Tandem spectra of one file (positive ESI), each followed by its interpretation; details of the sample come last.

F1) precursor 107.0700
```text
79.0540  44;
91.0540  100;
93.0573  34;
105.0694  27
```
The ion is C4H11O3+. This scan alone may not settle the call. Much of the strong signal is not assigned to this ion. RT 604 s.

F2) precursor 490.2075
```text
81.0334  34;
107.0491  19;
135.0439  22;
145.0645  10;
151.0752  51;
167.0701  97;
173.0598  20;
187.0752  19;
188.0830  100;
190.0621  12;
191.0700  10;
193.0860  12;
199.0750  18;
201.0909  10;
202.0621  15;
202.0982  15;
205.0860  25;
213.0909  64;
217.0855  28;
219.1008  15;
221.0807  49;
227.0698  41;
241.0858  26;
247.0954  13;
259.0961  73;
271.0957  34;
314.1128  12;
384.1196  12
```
Reads as calcium adduct ion (CaC16H39N4O8Cl+). Estimated probability 0.55. RT 606 s.

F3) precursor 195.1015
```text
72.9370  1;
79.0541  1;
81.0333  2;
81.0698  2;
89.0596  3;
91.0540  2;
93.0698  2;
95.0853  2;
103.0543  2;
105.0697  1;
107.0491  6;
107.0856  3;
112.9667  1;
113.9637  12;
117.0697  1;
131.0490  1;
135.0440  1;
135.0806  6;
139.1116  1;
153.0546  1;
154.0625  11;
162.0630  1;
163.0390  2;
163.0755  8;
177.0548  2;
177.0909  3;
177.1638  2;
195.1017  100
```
Neutral losses: H2O to 177.0909, CH4O to 163.0755, C3H6 to 153.0546, C2H4O2 to 135.0806. The ion is C11H15O3+. Estimated probability 1.00. RT 607 s.

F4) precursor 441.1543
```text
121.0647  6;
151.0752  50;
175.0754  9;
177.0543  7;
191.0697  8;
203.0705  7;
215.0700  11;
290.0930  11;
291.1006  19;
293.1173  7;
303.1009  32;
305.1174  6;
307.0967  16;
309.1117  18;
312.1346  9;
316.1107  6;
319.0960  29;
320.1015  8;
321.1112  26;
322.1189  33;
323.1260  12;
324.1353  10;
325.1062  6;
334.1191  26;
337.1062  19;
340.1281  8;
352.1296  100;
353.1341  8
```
Neutral losses: C5H8O4 to 309.1117. By mass alone: 151.0752 C9H11O2+, 121.0647 C8H9O+. Formula: undetermined. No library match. RT 607 s.

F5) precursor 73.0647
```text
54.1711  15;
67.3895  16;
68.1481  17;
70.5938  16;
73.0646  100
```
The ion is C4H9O+. This scan alone may not settle the call. RT 608 s.

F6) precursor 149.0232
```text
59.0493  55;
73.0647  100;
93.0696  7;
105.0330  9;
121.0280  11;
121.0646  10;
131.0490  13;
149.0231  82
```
Neutral losses: CO to 121.0280. Best ion formula, uncertain: C8H5O3+. This scan alone may not settle the call. Much of the strong signal is not assigned to this ion. RT 609 s.

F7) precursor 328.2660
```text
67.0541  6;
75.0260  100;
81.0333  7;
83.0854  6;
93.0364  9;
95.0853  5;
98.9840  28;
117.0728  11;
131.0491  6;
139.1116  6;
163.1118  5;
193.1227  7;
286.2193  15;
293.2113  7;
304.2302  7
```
Neutral losses: C3H6 to 286.2193. By mass alone: 139.1116 C9H15O+, 95.0853 C7H11+, 83.0854 C6H11+, 81.0333 C5H5O+, 67.0541 C5H7+. Formula: undetermined. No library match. RT 609 s.

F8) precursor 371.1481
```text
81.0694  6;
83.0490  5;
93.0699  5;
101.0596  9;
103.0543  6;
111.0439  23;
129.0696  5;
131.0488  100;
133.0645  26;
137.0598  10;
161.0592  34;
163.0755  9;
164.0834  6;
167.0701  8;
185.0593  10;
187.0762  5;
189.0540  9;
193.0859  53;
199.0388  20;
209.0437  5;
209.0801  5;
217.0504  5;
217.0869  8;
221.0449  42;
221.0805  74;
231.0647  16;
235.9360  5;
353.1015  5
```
Best ion formula, uncertain: C21H23O6+. Estimated probability 0.51. RT 611 s.

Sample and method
Organisms in the study include: Bacteria, Fungi
Mass spectrometer: Q Exactive Plus
Run details: material: wood shavings extract; method: reverse phase LC-MS/MS, Q Exactive Plus
Study: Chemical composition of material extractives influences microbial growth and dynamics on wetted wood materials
Tags: metabolomics, built environment, wood
